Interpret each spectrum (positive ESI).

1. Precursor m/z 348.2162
79.0541,0.19 [C6H7+]  81.0698,0.27 [C6H9+]  95.0857,0.32 [C7H11+]  119.0854,1.00 [C9H11+]  121.1015,0.27 [C9H13+]  133.1008,0.24 [C10H13+]
135.0805,0.30 [C9H11O+]  147.0798,0.63 [C10H11O+]  220.0074,0.22  220.0312,0.21
Call: Best ion formula, uncertain: C20H30NO4+.

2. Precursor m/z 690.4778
67.0541,0.80 [C5H7+]  69.0335,0.68 [C4H5O+]  81.0698,0.98 [C6H9+]  93.0699,0.93 [C7H9+]  95.0853,0.61 [C7H11+]  105.0698,1.00 [C8H9+]
107.0852,0.86 [C8H11+]  109.1010,0.83 [C8H13+]  119.0855,0.79 [C9H11+]  145.1008,0.63 [C11H13+]
Call: Ion C36H68NO11+, likely [M+NH4]+ of C36H64O11; structure open.

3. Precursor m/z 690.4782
71.0491,0.18 [C4H7O+]  107.0855,0.22 [C8H11+]  109.1012,0.18 [C8H13+]  125.0959,0.71 [C8H13O+]  127.1117,1.00 [C8H15O+]  147.1171,0.50 [C11H15+]
155.1069,0.49 [C9H15O2+]  165.1275,0.22 [C11H17O+]  201.1619,0.20  304.2610,0.21
Call: Ion C36H68NO11+, likely [M+NH4]+ of C36H64O11; structure open. This scan alone may not settle the call.

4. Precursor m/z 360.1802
81.0699,0.37 [C6H9+]  93.0699,0.44 [C7H9+]  107.0856,0.33 [C8H11+]  135.1168,0.32 [C10H15+]  149.1325,0.43 [C11H17+]  164.0341,0.98 [C8H6NO3+]
182.0448,1.00 [C8H8NO4+]  238.0710,0.38 [C11H12NO5+]  332.1855,0.64 [C19H26NO4+]  360.1805,0.60 [C20H26NO5+ precursor]
Call: Ion C20H26NO5+, likely [M+H]+ of C20H25NO5; structure open.
Candidates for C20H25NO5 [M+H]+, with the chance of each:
CC(Nc1cc(C2C(C)C=CC3CCCCC32)oc(=O)c1C=O)C(=O)O 0.28
CC1C=CC2CCCCC2C1C(=O)C1C(=O)N2CCC3C(=O)OC1C32O 0.14
CC1C=CC2CCCCC2C1C(=O)C1=CC2(O)C(C(=O)O)CCN2C1=O 0.11
something else 0.47

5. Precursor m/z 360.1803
81.0699,0.32 [C6H9+]  93.0700,0.45 [C7H9+]  107.0856,0.34 [C8H11+]  135.1167,0.31 [C10H15+]  149.1325,0.42 [C11H17+]  164.0341,0.91 [C8H6NO3+]
182.0448,1.00 [C8H8NO4+]  238.0709,0.34 [C11H12NO5+]  332.1855,0.57 [C19H26NO4+]  360.1806,0.59 [C20H26NO5+ precursor]
Call: Ion C20H26NO5+, likely [M+H]+ of C20H25NO5; structure open.
Candidates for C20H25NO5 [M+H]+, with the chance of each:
CC(Nc1cc(C2C(C)C=CC3CCCCC32)oc(=O)c1C=O)C(=O)O 0.28
CC1C=CC2CCCCC2C1C(=O)C1C(=O)N2CCC3C(=O)OC1C32O 0.14
CC1C=CC2CCCCC2C1C(=O)C1=CC2(O)C(C(=O)O)CCN2C1=O 0.11
something else 0.47

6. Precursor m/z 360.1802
135.1167,0.09 [C10H15+]  149.1324,0.10 [C11H17+]  164.0340,0.09 [C8H6NO3+]  182.0447,0.19 [C8H8NO4+]  210.0397,0.05 [C9H8NO5+]  238.0708,0.07 [C11H12NO5+]
305.1257,0.06 [C16H19NO5+•]  314.1749,0.11 [C19H24NO3+]  332.1855,0.27 [C19H26NO4+]  360.1804,1.00 [C20H26NO5+ precursor]
Call: Ion C20H26NO5+, likely [M+H]+ of C20H25NO5; structure open.
Candidates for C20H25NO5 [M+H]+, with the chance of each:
CC(Nc1cc(C2C(C)C=CC3CCCCC32)oc(=O)c1C=O)C(=O)O 0.28
CC1C=CC2CCCCC2C1C(=O)C1C(=O)N2CCC3C(=O)OC1C32O 0.14
CC1C=CC2CCCCC2C1C(=O)C1=CC2(O)C(C(=O)O)CCN2C1=O 0.11
something else 0.47

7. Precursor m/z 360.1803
81.0699,0.39 [C6H9+]  93.0699,0.46 [C7H9+]  107.0855,0.32 [C8H11+]  135.1168,0.34 [C10H15+]  149.1325,0.45 [C11H17+]  164.0341,0.93 [C8H6NO3+]
182.0447,1.00 [C8H8NO4+]  238.0706,0.37 [C11H12NO5+]  332.1854,0.65 [C19H26NO4+]  360.1804,0.66 [C20H26NO5+ precursor]
Call: Ion C20H26NO5+, likely [M+H]+ of C20H25NO5; structure open.
Candidates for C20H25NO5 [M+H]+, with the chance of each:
CC(Nc1cc(C2C(C)C=CC3CCCCC32)oc(=O)c1C=O)C(=O)O 0.28
CC1C=CC2CCCCC2C1C(=O)C1C(=O)N2CCC3C(=O)OC1C32O 0.14
CC1C=CC2CCCCC2C1C(=O)C1=CC2(O)C(C(=O)O)CCN2C1=O 0.11
something else 0.47

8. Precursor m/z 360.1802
135.1168,0.09 [C10H15+]  149.1323,0.09 [C11H17+]  164.0340,0.08 [C8H6NO3+]  182.0448,0.19 [C8H8NO4+]  210.0397,0.05 [C9H8NO5+]  238.0704,0.05 [C11H12NO5+]
305.1241,0.06  314.1743,0.11 [C19H24NO3+]  332.1853,0.25 [C19H26NO4+]  360.1802,1.00 [C20H26NO5+ precursor]
Call: Ion C20H26NO5+, likely [M+H]+ of C20H25NO5; structure open.
Candidates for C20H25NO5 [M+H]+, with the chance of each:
CC(Nc1cc(C2C(C)C=CC3CCCCC32)oc(=O)c1C=O)C(=O)O 0.28
CC1C=CC2CCCCC2C1C(=O)C1C(=O)N2CCC3C(=O)OC1C32O 0.14
CC1C=CC2CCCCC2C1C(=O)C1=CC2(O)C(C(=O)O)CCN2C1=O 0.11
something else 0.47

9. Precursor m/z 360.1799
81.0700,0.45 [C6H9+]  93.0698,0.41 [C7H9+]  107.0856,0.35 [C8H11+]  135.1167,0.36 [C10H15+]  149.1320,0.40 [C11H17+]  164.0341,0.92 [C8H6NO3+]
182.0449,1.00 [C8H8NO4+]  238.0703,0.35 [C11H12NO5+]  332.1847,0.61 [C19H26NO4+]  360.1802,0.68 [C20H26NO5+ precursor]
Call: Ion C20H26NO5+, likely [M+H]+ of C20H25NO5; structure open.
Candidates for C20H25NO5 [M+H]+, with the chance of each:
CC(Nc1cc(C2C(C)C=CC3CCCCC32)oc(=O)c1C=O)C(=O)O 0.28
CC1C=CC2CCCCC2C1C(=O)C1C(=O)N2CCC3C(=O)OC1C32O 0.14
CC1C=CC2CCCCC2C1C(=O)C1=CC2(O)C(C(=O)O)CCN2C1=O 0.11
something else 0.47

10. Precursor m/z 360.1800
135.1164,0.09 [C10H15+]  149.1325,0.10 [C11H17+]  164.0338,0.08 [C8H6NO3+]  182.0448,0.18 [C8H8NO4+]  210.0397,0.04 [C9H8NO5+]  238.0701,0.06 [C11H12NO5+]
305.1258,0.05 [C16H19NO5+•]  314.1765,0.10  332.1856,0.25 [C19H26NO4+]  360.1804,1.00 [C20H26NO5+ precursor]
Call: Ion C20H26NO5+, likely [M+H]+ of C20H25NO5; structure open.
Candidates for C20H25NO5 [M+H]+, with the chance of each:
CC(Nc1cc(C2C(C)C=CC3CCCCC32)oc(=O)c1C=O)C(=O)O 0.28
CC1C=CC2CCCCC2C1C(=O)C1C(=O)N2CCC3C(=O)OC1C32O 0.14
CC1C=CC2CCCCC2C1C(=O)C1=CC2(O)C(C(=O)O)CCN2C1=O 0.11
something else 0.47

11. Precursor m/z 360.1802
135.1168,0.11 [C10H15+]  149.1320,0.10 [C11H17+]  164.0341,0.08 [C8H6NO3+]  182.0451,0.17 [C8H8NO4+]  210.0402,0.05 [C9H8NO5+]  238.0709,0.07 [C11H12NO5+]
305.1253,0.07 [C16H19NO5+•]  314.1740,0.11 [C19H24NO3+]  332.1856,0.27 [C19H26NO4+]  360.1802,1.00 [C20H26NO5+ precursor]
Call: Ion C20H26NO5+, likely [M+H]+ of C20H25NO5; structure open.
Candidates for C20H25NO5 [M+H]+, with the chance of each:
CC(Nc1cc(C2C(C)C=CC3CCCCC32)oc(=O)c1C=O)C(=O)O 0.28
CC1C=CC2CCCCC2C1C(=O)C1C(=O)N2CCC3C(=O)OC1C32O 0.14
CC1C=CC2CCCCC2C1C(=O)C1=CC2(O)C(C(=O)O)CCN2C1=O 0.11
something else 0.47

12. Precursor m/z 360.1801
81.0701,0.43 [C6H9+]  93.0699,0.49 [C7H9+]  107.0854,0.33 [C8H11+]  135.1168,0.36 [C10H15+]  149.1325,0.41 [C11H17+]  164.0344,0.94 [C8H6NO3+]
182.0449,1.00 [C8H8NO4+]  238.0700,0.36 [C11H12NO5+]  332.1860,0.74 [C19H26NO4+]  360.1806,0.61 [C20H26NO5+ precursor]
Call: Ion C20H26NO5+, likely [M+H]+ of C20H25NO5; structure open.
Candidates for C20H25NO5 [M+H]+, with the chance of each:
CC(Nc1cc(C2C(C)C=CC3CCCCC32)oc(=O)c1C=O)C(=O)O 0.28
CC1C=CC2CCCCC2C1C(=O)C1C(=O)N2CCC3C(=O)OC1C32O 0.14
CC1C=CC2CCCCC2C1C(=O)C1=CC2(O)C(C(=O)O)CCN2C1=O 0.11
something else 0.47

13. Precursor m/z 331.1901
95.1234,0.09  107.0855,0.65 [C8H11+]  135.0804,0.56 [C9H11O+]  138.0275,0.09  173.0589,0.22 [C11H9O2+]  203.1078,0.09
215.1067,1.00 [C14H15O2+]  220.0117,0.12  243.1374,0.48 [C16H19O2+]  285.1852,0.54 [C19H25O2+]
Call: [M+H]+ of C20H26O4, probably Carnosol, CC(C)c1cc2c(c(O)c1O)C13CCCC(C)(C)C1CC2OC3=O. Likely class: Prenol lipids.
Candidates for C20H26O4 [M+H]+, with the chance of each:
Carnosol, CC(C)c1cc2c(c(O)c1O)C13CCCC(C)(C)C1CC2OC3=O 0.86
CC(C)c1cc(O)c2c(c1O)C1CC3C(C)(C)CCCC23C(=O)O1 0.05
something else 0.09

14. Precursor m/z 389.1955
81.0699,0.03  107.0856,0.02  109.0648,0.04  159.0440,0.12 [C10H7O2+]  159.1167,0.03  165.1272,0.03
177.0546,0.19 [C10H9O3+]  177.1277,0.03  207.0651,1.00 [C11H11O4+ (*Cc1c(O)c2c(c(C)c1OC)COC2=O)]  247.0963,0.19 [C14H15O4+ (*C(C)=CCc1c(O)c2c(c(C)c1OC)COC2=O)]
Call: [M+H]+ of C22H28O6, probably COc1c(C)c2c(c(O)c1CC=C(C)CCC=C(C)CCC(=O)O)C(=O)OC2. Likely class: Prenol lipids.
Candidates, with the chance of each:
COc1c(C)c2c(c(O)c1CC=C(C)CCC=C(C)CCC(=O)O)C(=O)OC2 as [M+H]+ 0.76
CCOC(=O)C1(C(C)=CCc2c(O)c3c(c(C)c2OC)COC3=O)CCCC1 as [M+H]+ 0.06
COc1c(C)c2c(c(O)c1CC=C(C)CCC(=O)OC1CCCC1)C(=O)OC2 as [M+H]+ 0.04
COc1c(C)c2c(c(O)c1CC=C(C)CCCC(C)C(O)CC(=O)O)C(=O)OC2 as [M+H-H2O]+ 0.04
something else 0.10

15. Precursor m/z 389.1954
81.0699,0.03  109.0646,0.04  159.0440,0.12 [C10H7O2+]  159.1167,0.04  165.1275,0.03  177.0545,0.19 [C10H9O3+]
177.1276,0.03  207.0650,1.00 [C11H11O4+ (*Cc1c(O)c2c(c(C)c1OC)COC2=O)]  247.0964,0.20 [C14H15O4+ (*C(C)=CCc1c(O)c2c(c(C)c1OC)COC2=O)]  359.0769,0.02
Call: [M+H]+ of C22H28O6, probably COc1c(C)c2c(c(O)c1CC=C(C)CCC=C(C)CCC(=O)O)C(=O)OC2. Likely class: Prenol lipids.
Candidates, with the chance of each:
COc1c(C)c2c(c(O)c1CC=C(C)CCC=C(C)CCC(=O)O)C(=O)OC2 as [M+H]+ 0.76
CCOC(=O)C1(C(C)=CCc2c(O)c3c(c(C)c2OC)COC3=O)CCCC1 as [M+H]+ 0.06
COc1c(C)c2c(c(O)c1CC=C(C)CCC(=O)OC1CCCC1)C(=O)OC2 as [M+H]+ 0.04
COc1c(C)c2c(c(O)c1CC=C(C)CCCC(C)C(O)CC(=O)O)C(=O)OC2 as [M+H-H2O]+ 0.04
something else 0.10

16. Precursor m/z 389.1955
81.0699,0.12 [C6H9+]  91.0543,0.26 [C7H7+]  103.0543,0.26 [C8H7+]  109.0650,0.06 [C7H9O+]  131.0488,0.06 [C9H7O+]  159.0440,0.96 [C10H7O2+]
177.0545,1.00 [C10H9O3+]  179.0703,0.06 [C10H11O3+]  203.1067,0.06 [C13H15O2+]  207.0650,0.44 [C11H11O4+]
Call: [M+H]+ of C22H28O6; best candidate, uncertain: COc1c(C)c2c(c(O)c1CC=C(C)CCC=C(C)CCC(=O)O)C(=O)OC2. Likely class: Prenol lipids.
Candidates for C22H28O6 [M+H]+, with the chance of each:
COc1c(C)c2c(c(O)c1CC=C(C)CCC=C(C)CCC(=O)O)C(=O)OC2 0.54
COc1c(C)c2c(c(O)c1CC=C(C)CCC(=O)OC1CCCC1)C(=O)OC2 0.09
CCOC(=O)C1(C(C)=CCc2c(O)c3c(c(C)c2OC)COC3=O)CCCC1 0.08
CCOC(=O)C(C)C1CCCC1=CCc1c(O)c2c(c(C)c1OC)COC2=O 0.07
CCOC(=O)CC1CCCCC1=CCc1c(O)c2c(c(C)c1OC)COC2=O 0.06
something else 0.16

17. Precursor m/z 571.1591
67.0180,0.06 [C4H3O+]  68.9973,0.05 [C3HO2+]  69.0336,0.07 [C4H5O+]  83.0128,0.01  97.0282,0.03  121.0646,0.05 [C8H9O+]
153.0181,1.00 [C7H5O4+]  213.0541,0.01
Call: [M+H]+ of C32H26O10; best candidate, uncertain: Chamaejasmenin B, COc1ccc(C2Oc3cc(O)cc(O)c3C(=O)C2C2C(=O)c3c(O)cc(O)cc3OC2c2ccc(OC)cc2)cc1. Likely class: Flavonoids.
Candidates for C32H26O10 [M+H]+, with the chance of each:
Chamaejasmenin B, COc1ccc(C2Oc3cc(O)cc(O)c3C(=O)C2C2C(=O)c3c(O)cc(O)cc3OC2c2ccc(OC)cc2)cc1 0.54
Chamaejasmenin D, COc1ccc(C2Oc3cc(OC)cc(O)c3C(=O)C2C2C(=O)c3c(O)cc(O)cc3OC2c2ccc(O)cc2)cc1 0.07
something else 0.39

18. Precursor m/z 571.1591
121.0646,0.03  135.0804,0.02  153.0181,1.00 [C7H5O4+]  227.1063,0.02  245.0811,0.05 [C14H13O4+]  265.1230,0.02
293.1162,0.01  311.0906,0.02
Call: [M+H]+ of C32H26O10; best candidate, uncertain: Chamaejasmenin B, COc1ccc(C2Oc3cc(O)cc(O)c3C(=O)C2C2C(=O)c3c(O)cc(O)cc3OC2c2ccc(OC)cc2)cc1. Likely class: Flavonoids.
Candidates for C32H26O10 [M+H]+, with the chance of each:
Chamaejasmenin B, COc1ccc(C2Oc3cc(O)cc(O)c3C(=O)C2C2C(=O)c3c(O)cc(O)cc3OC2c2ccc(OC)cc2)cc1 0.55
Chamaejasmenin D, COc1ccc(C2Oc3cc(OC)cc(O)c3C(=O)C2C2C(=O)c3c(O)cc(O)cc3OC2c2ccc(O)cc2)cc1 0.07
something else 0.38

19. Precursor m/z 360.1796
135.1166,0.12 [C10H15+]  149.1322,0.06 [C11H17+]  182.0439,0.21 [C8H8NO4+]  203.7879,0.03  220.0315,0.04  238.0712,0.10 [C11H12NO5+]
305.1255,0.05 [C16H19NO5+•]  314.1736,0.11  332.1850,0.26 [C19H26NO4+]  360.1804,1.00 [C20H26NO5+ precursor]
Call: Ion C20H26NO5+, likely [M+H]+ of C20H25NO5; structure open.
Candidates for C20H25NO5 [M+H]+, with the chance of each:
CC(Nc1cc(C2C(C)C=CC3CCCCC32)oc(=O)c1C=O)C(=O)O 0.31
CC1C=CC2CCCCC2C1C(=O)C1=CC2(O)C(C(=O)O)CCN2C1=O 0.13
CC1C=CC2CCCCC2C1C(=O)C1C(=O)N2CCC3C(=O)OC1C32O 0.09
something else 0.47

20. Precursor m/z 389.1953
81.0699,0.02  109.0644,0.04  159.0444,0.11 [C10H7O2+]  159.1163,0.02  165.1272,0.03  177.0547,0.21 [C10H9O3+]
207.0651,1.00 [C11H11O4+ (*Cc1c(O)c2c(c(C)c1OC)COC2=O)]  215.9526,0.04  247.0962,0.16 [C14H15O4+ (*C(C)=CCc1c(O)c2c(c(C)c1OC)COC2=O)]  359.0757,0.05
Call: [M+H]+ of C22H28O6, probably COc1c(C)c2c(c(O)c1CC=C(C)CCC=C(C)CCC(=O)O)C(=O)OC2. Likely class: Prenol lipids.
Candidates, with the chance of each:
COc1c(C)c2c(c(O)c1CC=C(C)CCC=C(C)CCC(=O)O)C(=O)OC2 as [M+H]+ 0.77
CCOC(=O)C1(C(C)=CCc2c(O)c3c(c(C)c2OC)COC3=O)CCCC1 as [M+H]+ 0.06
COc1c(C)c2c(c(O)c1CC=C(C)CCC(=O)OC1CCCC1)C(=O)OC2 as [M+H]+ 0.04
COc1c(C)c2c(c(O)c1CC=C(C)CCCC(C)C(O)CC(=O)O)C(=O)OC2 as [M+H-H2O]+ 0.04
something else 0.09

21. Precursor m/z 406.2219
207.0651,1.00 [C11H11O4+]  220.0249,0.72 [C10H6NO5+]  247.0967,0.52 [C14H15O4+]  262.8814,0.59  325.9510,0.54  379.8266,0.49
Call: Best ion formula, uncertain: C22H32NO6+.

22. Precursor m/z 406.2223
74.0190,0.18  166.1111,0.19  207.0652,1.00 [C11H11O4+]  352.0626,0.21
Call: Best ion formula, uncertain: C22H32NO6+.
Candidates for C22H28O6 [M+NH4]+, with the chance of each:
COc1c(C)c2c(c(O)c1CC=C(C)CCC=C(C)CCC(=O)O)C(=O)OC2 0.35
something else 0.65

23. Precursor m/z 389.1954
67.0542,0.04 [C5H7+]  81.0699,0.12 [C6H9+]  91.0543,0.25 [C7H7+]  103.0542,0.26 [C8H7+]  131.0490,0.05 [C9H7O+]  135.0807,0.04 [C9H11O+]
159.0440,0.98 [C10H7O2+]  177.0546,1.00 [C10H9O3+]  179.0708,0.05 [C10H11O3+]  207.0648,0.46 [C11H11O4+]
Call: [M+H]+ of C22H28O6; best candidate, uncertain: COc1c(C)c2c(c(O)c1CC=C(C)CCC=C(C)CCC(=O)O)C(=O)OC2. Likely class: Prenol lipids.
Candidates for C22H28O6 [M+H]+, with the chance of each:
COc1c(C)c2c(c(O)c1CC=C(C)CCC=C(C)CCC(=O)O)C(=O)OC2 0.54
COc1c(C)c2c(c(O)c1CC=C(C)CCC(=O)OC1CCCC1)C(=O)OC2 0.09
CCOC(=O)C1(C(C)=CCc2c(O)c3c(c(C)c2OC)COC3=O)CCCC1 0.08
CCOC(=O)C(C)C1CCCC1=CCc1c(O)c2c(c(C)c1OC)COC2=O 0.07
CCOC(=O)CC1CCCCC1=CCc1c(O)c2c(c(C)c1OC)COC2=O 0.06
something else 0.16

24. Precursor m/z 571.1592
58.9956,0.03  60.9403,0.02  138.9900,0.02  153.0181,1.00 [C7H5O4+]  165.8878,0.03  167.0343,0.03
203.8888,0.03  216.1180,0.08  337.0905,0.03
Call: Tentatively Chamaejasmenin B, COc1ccc(C2Oc3cc(O)cc(O)c3C(=O)C2C2C(=O)c3c(O)cc(O)cc3OC2c2ccc(OC)cc2)cc1 or a related isomer (C32H26O10, [M+H]+).
Candidates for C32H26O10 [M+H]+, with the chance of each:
Chamaejasmenin B, COc1ccc(C2Oc3cc(O)cc(O)c3C(=O)C2C2C(=O)c3c(O)cc(O)cc3OC2c2ccc(OC)cc2)cc1 0.46
Chamaejasmenin D, COc1ccc(C2Oc3cc(OC)cc(O)c3C(=O)C2C2C(=O)c3c(O)cc(O)cc3OC2c2ccc(O)cc2)cc1 0.04
something else 0.50

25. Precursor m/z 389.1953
109.0649,0.02  159.1167,0.03  165.1273,0.06 [C11H17O+]  177.1275,0.10 [C12H17O+]  207.0651,1.00 [C11H11O4+ (*Cc1c(O)c2c(c(C)c1OC)COC2=O)]  216.0816,0.06
247.0964,0.26 [C14H15O4+ (*C(C)=CCc1c(O)c2c(c(C)c1OC)COC2=O)]  353.1761,0.02  359.0747,0.02  371.1864,0.05
Call: [M+H]+ of C22H28O6, probably COc1c(C)c2c(c(O)c1CC=C(C)CCC=C(C)CCC(=O)O)C(=O)OC2. Likely class: Prenol lipids.
Candidates, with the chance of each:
COc1c(C)c2c(c(O)c1CC=C(C)CCC=C(C)CCC(=O)O)C(=O)OC2 as [M+H]+ 0.81
COc1c(C)c2c(c(O)c1CC=C(C)CCCC(C)C(O)CC(=O)O)C(=O)OC2 as [M+H-H2O]+ 0.06
something else 0.13

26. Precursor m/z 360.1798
93.0700,0.33 [C7H9+]  105.0337,0.82 [C7H5O+]  149.1324,0.33 [C11H17+]  163.0756,0.35 [C10H11O2+]  164.0344,0.90 [C8H6NO3+]  182.0450,1.00 [C8H8NO4+]
220.0242,0.31 [C10H6NO5+]  238.0709,0.27 [C11H12NO5+]  332.1861,0.66 [C19H26NO4+]  360.1815,0.81 [C20H26NO5+ precursor]
Call: Ion C20H26NO5+, likely [M+H]+ of C20H25NO5; structure open.
Candidates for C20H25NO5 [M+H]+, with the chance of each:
CC(Nc1cc(C2C(C)C=CC3CCCCC32)oc(=O)c1C=O)C(=O)O 0.27
CC1C=CC2CCCCC2C1C(=O)C1C(=O)N2CCC3C(=O)OC1C32O 0.14
CC1C=CC2CCCCC2C1C(=O)C1=CC2(O)C(C(=O)O)CCN2C1=O 0.11
something else 0.48

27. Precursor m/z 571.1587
64.9952,0.05  153.0181,1.00 [C7H5O4+]  167.0340,0.05 [C8H7O4+]  242.9884,0.05  267.7038,0.05  336.1918,0.04
337.0796,0.05  408.4689,0.05  511.3315,0.06  542.3423,0.05
Call: [M+H]+ of C32H26O10; best candidate, uncertain: Chamaejasmenin B, COc1ccc(C2Oc3cc(O)cc(O)c3C(=O)C2C2C(=O)c3c(O)cc(O)cc3OC2c2ccc(OC)cc2)cc1.
Candidates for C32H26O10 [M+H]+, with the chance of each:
Chamaejasmenin B, COc1ccc(C2Oc3cc(O)cc(O)c3C(=O)C2C2C(=O)c3c(O)cc(O)cc3OC2c2ccc(OC)cc2)cc1 0.54
Chamaejasmenin D, COc1ccc(C2Oc3cc(OC)cc(O)c3C(=O)C2C2C(=O)c3c(O)cc(O)cc3OC2c2ccc(O)cc2)cc1 0.05
something else 0.41

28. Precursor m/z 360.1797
105.0333,0.03 [C7H5O+]  135.1168,0.04 [C10H15+]  163.0754,0.21 [C10H11O2+]  182.0457,0.03 [C8H8NO4+]  220.0305,0.03  305.1257,0.03 [C16H19NO5+•]
314.1736,0.03  332.1846,0.12 [C19H26NO4+]  349.0931,0.02  360.1801,1.00 [C20H26NO5+ precursor]
Call: Best ion formula, uncertain: C20H26NO5+.
Candidates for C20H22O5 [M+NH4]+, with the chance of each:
Di(propylene glycol) dibenzoate, CC(COCC(C)OC(=O)c1ccccc1)OC(=O)c1ccccc1 0.22
something else 0.78

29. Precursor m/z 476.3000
86.0964,0.20 [C5H12N+]  91.0542,0.24 [C7H7+]  93.0700,0.27 [C7H9+]  105.0699,0.19 [C8H9+]  107.0859,0.14 [C8H11+]  119.0855,1.00 [C9H11+]
121.0647,0.17 [C8H9O+]  131.0854,0.22 [C10H11+]  133.1010,0.15 [C10H13+]  145.1012,0.13 [C11H13+]
Call: [M+H]+ of C27H41NO6, probably CC1=CC2C=C(C)C(C)C3C(CC(C)C)NC(=O)C23OC(=O)CC2OC(C)(C)OC2C(O)CC1. Likely class: Macrolides and analogues.
Candidates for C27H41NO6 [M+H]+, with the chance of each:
CC1=CC2C=C(C)C(C)C3C(CC(C)C)NC(=O)C23OC(=O)CC2OC(C)(C)OC2C(O)CC1 0.76
something else 0.24

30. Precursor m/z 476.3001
86.0965,0.75 [C5H12N+]  119.0854,0.40 [C9H11+]  121.0646,0.34 [C8H9O+]  232.1695,1.00 [C15H22NO+]  251.1434,0.25 [C18H19O+]  316.2273,0.37 [C20H30NO2+]
364.2275,0.40 [C24H30NO2+]  382.2364,0.44 [C24H32NO3+]  400.2481,0.66 [C24H34NO4+]  418.2577,0.40 [C24H36NO5+]
Call: [M+H]+ of C27H41NO6, probably CC1=CC2C=C(C)C(C)C3C(CC(C)C)NC(=O)C23OC(=O)CC2OC(C)(C)OC2C(O)CC1. Likely class: Macrolides and analogues.
Candidates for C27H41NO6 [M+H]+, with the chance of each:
CC1=CC2C=C(C)C(C)C3C(CC(C)C)NC(=O)C23OC(=O)CC2OC(C)(C)OC2C(O)CC1 0.76
something else 0.24

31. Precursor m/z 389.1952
107.0858,0.02  109.0645,0.02  159.1169,0.03  177.1273,0.11 [C12H17O+]  207.0650,1.00 [C11H11O4+ (*Cc1c(O)c2c(c(C)c1OC)COC2=O)]  225.0419,0.02
247.0963,0.29 [C14H15O4+ (*C(C)=CCc1c(O)c2c(c(C)c1OC)COC2=O)]  353.1737,0.02  359.0739,0.03  371.1846,0.05 [C22H27O5+]
Call: [M+H]+ of C22H28O6, probably COc1c(C)c2c(c(O)c1CC=C(C)CCC=C(C)CCC(=O)O)C(=O)OC2. Likely class: Prenol lipids.
Candidates, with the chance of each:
COc1c(C)c2c(c(O)c1CC=C(C)CCC=C(C)CCC(=O)O)C(=O)OC2 as [M+H]+ 0.81
COc1c(C)c2c(c(O)c1CC=C(C)CCCC(C)C(O)CC(=O)O)C(=O)OC2 as [M+H-H2O]+ 0.06
something else 0.13

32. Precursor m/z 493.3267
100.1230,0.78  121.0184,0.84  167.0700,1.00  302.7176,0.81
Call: Composition C27H45N2O6+; not identified further. Another ion of the same compound would help confirm this. Much of the strong signal is not assigned to this ion.

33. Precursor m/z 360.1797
81.0698,0.23 [C6H9+]  93.0697,0.28 [C7H9+]  105.0334,1.00 [C7H5O+]  107.0850,0.30 [C8H11+]  163.0751,0.76 [C10H11O2+]  164.0344,0.38 [C8H6NO3+]
182.0443,0.95 [C8H8NO4+]  220.0375,0.25 [C11H8O5+•]  332.1862,0.40 [C19H26NO4+]  360.1813,0.39 [C20H26NO5+ precursor]
Call: Composition C20H26NO5+; not identified further. This scan alone may not settle the call.
Candidates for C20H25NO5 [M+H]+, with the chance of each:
CC(Nc1cc(C2C(C)C=CC3CCCCC32)oc(=O)c1C=O)C(=O)O 0.27
CC1C=CC2CCCCC2C1C(=O)C1=CC2(O)C(C(=O)O)CCN2C1=O 0.13
CC1C=CC2CCCCC2C1C(=O)C1C(=O)N2CCC3C(=O)OC1C32O 0.11
CC=CC=CCCCCC=CC(=O)C1C(=O)N2CCC3C(=O)OC1C32O 0.04
CC=CC=CCCCCC=CC(=O)C1=CC2(O)C(C(=O)O)CCN2C1=O 0.03
something else 0.42

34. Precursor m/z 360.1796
67.0542,0.22 [C5H7+]  79.0540,0.50 [C6H7+]  81.0697,0.75 [C6H9+]  93.0697,0.67 [C7H9+]  105.0336,1.00 [C7H5O+]  164.0339,0.57 [C8H6NO3+]
174.0540,0.14 [C10H8NO2+]  220.0407,0.18
Call: Ion C20H26NO5+, likely [M+H]+ of C20H25NO5; structure open. This scan alone may not settle the call.
Candidates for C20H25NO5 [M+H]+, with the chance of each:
CC(Nc1cc(C2C(C)C=CC3CCCCC32)oc(=O)c1C=O)C(=O)O 0.25
CC1C=CC2CCCCC2C1C(=O)C1=CC2(O)C(C(=O)O)CCN2C1=O 0.11
CC1C=CC2CCCCC2C1C(=O)C1C(=O)N2CCC3C(=O)OC1C32O 0.08
something else 0.56
